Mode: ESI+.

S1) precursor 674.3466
244.1273 100
245.1304 20
147.0734 14
504.2427 11
431.2122 11
215.1408 11 C15H19O+
187.1417 10 C9H19N2O2+
226.1170 9 C10H16N3O3+
217.0803 8
505.2451 8
407.1898 8
233.1273 7 C13H17N2O2+
171.1115 7 C8H15N2O2+
268.1618 7
244.0914 6
247.1200 6 C17H15N2+
261.1176 6 C9H17N4O5+
136.0720 6
Assignment: Tentative composition C32H48N7O9+. tR 178 s.
Possible structures for C32H47N7O9 [M+H]+ (probability): CC(N)C(=O)NC(C(=O)N1CCCC1C(=O)NC(Cc1ccc(O)cc1)C(=O)N1CCCC1C(=O)NC(CCC(N)=O)C(=O)O)C(C)C, p=15%; not listed, p=85%

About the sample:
Sample origin: Mus musculus
Acquired on: maXis
Preparation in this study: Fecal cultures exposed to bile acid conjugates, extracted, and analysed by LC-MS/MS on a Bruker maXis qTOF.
Treatment: Leu-conjugated bile acid
Dose: 50 uM
Material: fecal culture
Method: LC-MS maXis
Dataset: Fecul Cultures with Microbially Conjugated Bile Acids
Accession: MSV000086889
